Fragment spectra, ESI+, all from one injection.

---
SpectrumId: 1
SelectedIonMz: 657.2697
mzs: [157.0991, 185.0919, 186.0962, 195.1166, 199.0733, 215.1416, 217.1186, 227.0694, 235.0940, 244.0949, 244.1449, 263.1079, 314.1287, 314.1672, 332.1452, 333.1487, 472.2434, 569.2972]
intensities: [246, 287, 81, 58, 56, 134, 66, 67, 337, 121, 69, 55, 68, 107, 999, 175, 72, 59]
assignment: [null, "C8H13N2O3+", null, "C15H15+", null, "C15H19O+", null, null, null, null, "C14H18N3O+", null, null, null, null, null, null, "C25H41N6O9+ loss of C2O4"]
ID: Likely formula C27H40N6O13 ([M+H]+, ion C27H41N6O13+). A better scan would help confirm this. Estimated probability 0.88. Retention 149 s.
Candidates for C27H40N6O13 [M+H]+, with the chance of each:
- CC(C)C(NC(=O)C(CC(=O)O)NC(=O)C1CCC(=O)N1)C(=O)N1CCCC1C(=O)NC(CO)C(=O)NC(CCC(=O)O)C(=O)O (in silico), p=18%
- something else, p=82%

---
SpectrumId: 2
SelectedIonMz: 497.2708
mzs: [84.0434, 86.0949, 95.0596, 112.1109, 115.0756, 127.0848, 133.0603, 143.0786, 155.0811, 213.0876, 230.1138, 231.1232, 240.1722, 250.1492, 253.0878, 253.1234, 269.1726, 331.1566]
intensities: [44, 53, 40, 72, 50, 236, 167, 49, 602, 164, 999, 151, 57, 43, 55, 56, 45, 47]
assignment: ["C4H6NO+", "C5H12N+", "C5H7N2+", "C7H14N+", "C6H11O2+", null, "C4H9N2O3+", null, "C7H11N2O2+", null, "C9H16N3O4+", null, null, "C8H20N5O4+", null, null, null, null]
ID: [M+H]+ of C22H36N6O7; a weak lead is CCC(C)C(NC(=O)C1CCCN1C(=O)CN)C(=O)N1CCCC1C(=O)NC(CC(N)=O)C(=O)O or something close to it. Likely class: Polypeptides. Estimated probability 0.52. Retention 141 s.
Candidates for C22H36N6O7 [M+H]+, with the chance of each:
- CCC(C)C(NC(=O)C1CCCN1C(=O)CN)C(=O)N1CCCC1C(=O)NC(CC(N)=O)C(=O)O, p=30%
- CC(C)CC(NC(=O)C1CCCN1C(=O)CN)C(=O)N1CCCC1C(=O)NC(CC(N)=O)C(=O)O (in silico), p=10%
- something else, p=60%

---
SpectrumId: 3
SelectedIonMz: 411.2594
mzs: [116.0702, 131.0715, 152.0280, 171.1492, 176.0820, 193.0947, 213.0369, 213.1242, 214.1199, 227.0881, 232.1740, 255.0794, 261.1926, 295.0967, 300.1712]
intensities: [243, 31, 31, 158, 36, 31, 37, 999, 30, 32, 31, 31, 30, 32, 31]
assignment: ["C5H10NO2+", null, null, "C9H19N2O+", null, null, null, "C10H17N2O3+", null, null, null, null, null, null, null]
ID: Likely CC(C)C(N)C(=O)NC(C(=O)N1CCCC1C(=O)N1CCCC1C(=O)O)C(C)C or a close isomer (C20H34N4O5, [M+H]+). Likely class: Polypeptides. Estimated probability 0.75. Retention 125 s.
Candidates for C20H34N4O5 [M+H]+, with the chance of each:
- CC(C)C(N)C(=O)NC(C(=O)N1CCCC1C(=O)N1CCCC1C(=O)O)C(C)C, p=75%
- something else, p=25%

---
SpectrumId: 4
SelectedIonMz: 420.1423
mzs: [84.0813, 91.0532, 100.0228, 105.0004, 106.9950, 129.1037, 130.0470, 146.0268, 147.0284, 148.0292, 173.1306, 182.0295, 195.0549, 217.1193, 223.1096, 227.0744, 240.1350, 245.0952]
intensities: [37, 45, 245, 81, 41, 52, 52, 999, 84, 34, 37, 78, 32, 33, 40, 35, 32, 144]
assignment: [null, "C7H7+", "C4H6NS+", "C3H5O2S+", null, "C6H13N2O+", null, "C5H8NO2S+", null, null, null, "C4H8NO7+", null, null, null, null, null, null]
ID: Likely formula C16H25N3O8S ([M+H]+, ion C16H26N3O8S+). Estimated probability 0.74. Retention 146 s.

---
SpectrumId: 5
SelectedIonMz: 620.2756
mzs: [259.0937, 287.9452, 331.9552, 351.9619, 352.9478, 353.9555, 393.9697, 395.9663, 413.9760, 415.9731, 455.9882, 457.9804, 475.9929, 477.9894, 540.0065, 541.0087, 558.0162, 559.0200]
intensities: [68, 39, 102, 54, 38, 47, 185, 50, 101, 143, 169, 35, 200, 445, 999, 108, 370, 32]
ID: Ion formula C25H42N5O13+; adduct and structure open. A better scan would help confirm this. Much of the strong signal is not assigned to this ion. Retention 48 s.

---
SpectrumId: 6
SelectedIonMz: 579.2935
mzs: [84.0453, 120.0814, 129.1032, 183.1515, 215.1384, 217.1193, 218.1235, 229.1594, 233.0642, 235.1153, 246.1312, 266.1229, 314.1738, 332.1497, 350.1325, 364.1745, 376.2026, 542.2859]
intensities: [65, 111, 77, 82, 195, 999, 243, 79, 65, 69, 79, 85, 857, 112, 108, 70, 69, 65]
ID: Fragments with one fitting formula: 84.0453 C4H6NO+. Formula: undetermined. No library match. Retention 150 s.

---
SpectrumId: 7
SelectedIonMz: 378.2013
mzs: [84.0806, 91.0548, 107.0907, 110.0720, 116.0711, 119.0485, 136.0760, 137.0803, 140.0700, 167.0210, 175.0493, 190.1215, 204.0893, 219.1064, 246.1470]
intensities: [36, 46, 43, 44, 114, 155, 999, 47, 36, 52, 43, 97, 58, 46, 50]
assignment: [null, "C7H7+", null, "C5H8N3+", "C5H10NO2+", "C8H7O+", "C8H10NO+", null, null, null, "C9H7N2O2+", "C12H16NO+", null, null, null]
ID: Likely Tyr-Val-Pro, CC(C)C(NC(=O)C(N)Cc1ccc(O)cc1)C(=O)N1CCCC1C(=O)O or a close isomer (C19H27N3O5, [M+H]+). Likely class: Carboxylic acids and derivatives. Estimated probability 0.75. Retention 128 s.
Candidates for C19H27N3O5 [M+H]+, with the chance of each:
- Tyr-Val-Pro, CC(C)C(NC(=O)C(N)Cc1ccc(O)cc1)C(=O)N1CCCC1C(=O)O, p=75%
- something else, p=25%

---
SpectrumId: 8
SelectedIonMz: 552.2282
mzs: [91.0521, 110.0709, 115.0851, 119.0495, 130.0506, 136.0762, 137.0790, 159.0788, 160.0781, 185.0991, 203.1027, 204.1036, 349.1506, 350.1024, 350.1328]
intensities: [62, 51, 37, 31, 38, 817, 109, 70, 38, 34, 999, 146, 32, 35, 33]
assignment: [null, "C5H8N3+", null, null, null, "C8H10NO+", null, null, null, null, "C8H15N2O4+", null, null, null, null]
ID: [M+H]+ of C24H33N5O10; a weak lead is CC(NC(=O)C(N)CC(=O)O)C(=O)NC(Cc1ccc(O)cc1)C(=O)N1CCCC1C(=O)NC(CO)C(=O)O or something close to it. Likely class: Polypeptides. Estimated probability 0.53. Retention 81 s.
Candidates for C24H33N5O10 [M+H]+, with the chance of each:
- CC(NC(=O)C(N)CC(=O)O)C(=O)NC(Cc1ccc(O)cc1)C(=O)N1CCCC1C(=O)NC(CO)C(=O)O, p=53%
- something else, p=47%

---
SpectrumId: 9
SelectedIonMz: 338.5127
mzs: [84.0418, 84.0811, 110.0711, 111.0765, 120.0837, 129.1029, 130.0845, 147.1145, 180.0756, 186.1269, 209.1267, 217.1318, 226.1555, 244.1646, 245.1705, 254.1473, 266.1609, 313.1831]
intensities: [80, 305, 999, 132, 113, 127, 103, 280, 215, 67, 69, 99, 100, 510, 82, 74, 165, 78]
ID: Fragments with one fitting formula: 84.0811 C5H10N+. Commonly read as 84.0811 (lysine or pipecolate immonium), though other structures fit. Formula: undetermined. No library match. Retention 151 s.

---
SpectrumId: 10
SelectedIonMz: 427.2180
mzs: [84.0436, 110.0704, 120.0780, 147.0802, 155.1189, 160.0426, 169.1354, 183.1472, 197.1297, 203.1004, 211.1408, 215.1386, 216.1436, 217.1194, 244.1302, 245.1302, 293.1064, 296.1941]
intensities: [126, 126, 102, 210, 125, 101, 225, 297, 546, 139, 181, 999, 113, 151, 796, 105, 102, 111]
assignment: ["C4H6NO+", "C5H8N3+", null, "C10H11O+", "C8H15N2O+", null, "C9H17N2O+", "C10H19N2O+", "C10H17N2O2+", "C8H15N2O4+", "C6H19N4O4+", "C10H19N2O3+", null, "C9H17N2O4+", null, "C14H17N2O2+", "C9H17N4O7+", null]
ID: Ion formula probably C19H31N4O7+. A better scan would help confirm this. Estimated probability 0.77. Retention 145 s.

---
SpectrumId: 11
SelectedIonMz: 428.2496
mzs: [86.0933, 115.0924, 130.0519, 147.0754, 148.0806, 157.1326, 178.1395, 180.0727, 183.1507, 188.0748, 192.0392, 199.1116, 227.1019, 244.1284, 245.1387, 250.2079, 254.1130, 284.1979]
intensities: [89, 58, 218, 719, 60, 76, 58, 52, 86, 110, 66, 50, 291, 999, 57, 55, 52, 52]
assignment: [null, null, null, "C5H11N2O3+", null, "C8H17N2O+", null, null, "C10H19N2O+", null, "C8H6N3O3+", "C14H15O+", "C10H15N2O4+", "C10H18N3O4+", "C12H21O5+", null, "C11H16N3O4+", "C14H26N3O3+"]
ID: Likely formula C19H33N5O6 ([M+H]+, ion C19H34N5O6+). Likely class: Polypeptides. A better scan would help confirm this. Estimated probability 0.93. Retention 76 s.
Candidates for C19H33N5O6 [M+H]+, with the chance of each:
- CCC(C)C(NC(=O)C(C)N)C(=O)N1CCCC1C(=O)NC(CCC(N)=O)C(=O)O (in silico), p=12%
- CC(C)CC(NC(=O)C(C)N)C(=O)N1CCCC1C(=O)NC(CCC(N)=O)C(=O)O (in silico), p=8%
- something else, p=80%

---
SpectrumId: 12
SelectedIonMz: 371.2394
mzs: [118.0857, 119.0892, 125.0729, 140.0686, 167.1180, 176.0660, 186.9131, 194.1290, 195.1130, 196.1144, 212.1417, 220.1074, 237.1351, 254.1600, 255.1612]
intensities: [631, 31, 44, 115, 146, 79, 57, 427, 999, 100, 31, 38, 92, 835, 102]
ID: Fragments with one fitting formula: 118.0857 C5H12NO2+. Formula: undetermined. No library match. Retention 15 s.

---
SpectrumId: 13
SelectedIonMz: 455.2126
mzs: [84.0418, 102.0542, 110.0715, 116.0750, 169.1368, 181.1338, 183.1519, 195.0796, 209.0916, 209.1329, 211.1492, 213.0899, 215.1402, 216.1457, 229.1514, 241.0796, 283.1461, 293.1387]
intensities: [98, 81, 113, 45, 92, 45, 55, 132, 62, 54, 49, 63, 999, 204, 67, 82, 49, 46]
assignment: [null, "C4H8NO2+", "C5H8N3+", null, null, "C10H17N2O+", null, "C14H11O+", "C10H13N2O3+", "C16H17+", "C16H19+", "C14H13O2+", "C10H19N2O3+", null, null, null, "C17H19N2O2+", null]
ID: Likely formula C20H30N4O8 ([M+H]+, ion C20H31N4O8+). A better scan would help confirm this. Estimated probability 0.86. Retention 142 s.
Candidates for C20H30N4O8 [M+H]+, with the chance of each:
- CC(C)C(NC(=O)C1CCCN1C(=O)C(CCC(=O)O)NC(=O)C1CCC(=O)N1)C(=O)O (in silico), p=13%
- something else, p=87%

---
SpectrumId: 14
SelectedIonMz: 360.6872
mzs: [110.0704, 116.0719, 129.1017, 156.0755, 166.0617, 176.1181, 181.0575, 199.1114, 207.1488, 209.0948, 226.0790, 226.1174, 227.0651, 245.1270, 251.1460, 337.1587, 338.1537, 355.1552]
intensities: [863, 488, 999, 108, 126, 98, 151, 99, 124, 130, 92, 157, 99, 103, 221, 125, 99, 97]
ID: Fragments with one fitting formula: 116.0719 C5H10NO2+. Formula: undetermined. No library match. Retention 131 s.

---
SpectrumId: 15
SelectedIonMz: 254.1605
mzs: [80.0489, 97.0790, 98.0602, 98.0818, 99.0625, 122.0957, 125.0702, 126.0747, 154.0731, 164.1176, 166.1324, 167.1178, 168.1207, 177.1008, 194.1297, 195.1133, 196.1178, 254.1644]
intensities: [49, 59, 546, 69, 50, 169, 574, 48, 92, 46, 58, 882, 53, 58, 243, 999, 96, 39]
assignment: ["C5H6N+", null, "C5H8NO+", null, null, "C8H12N+", "C6H9N2O+", null, "C5H8N5O+", "C9H14N3+ loss of C2H6N2O2", "C9H16N3+ loss of C2H4N2O2", "C9H15N2O+ loss of C2H5N3O", null, null, "C10H16N3O+ loss of CH4N2O", "C10H15N2O2+ loss of CH5N3", null, null]
ID: [M+H]+ of C11H19N5O2; a weak lead is Verpacamide A, NC(N)=NCCCC1NC(=O)C2CCCN2C1=O or something close to it. Likely class: Carboxylic acids and derivatives. Estimated probability 0.67. Retention 23 s.
Candidates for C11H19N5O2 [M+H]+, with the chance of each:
- Verpacamide A, NC(N)=NCCCC1NC(=O)C2CCCN2C1=O, p=67%
- something else, p=33%

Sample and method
Instrument: maXis
This injection: treatment: Tyrosocholic acid; time: 6 h; setting: bioreactor
Study: Bile Acid Bioreactor Samples
Tags: Bile Acids
Accession: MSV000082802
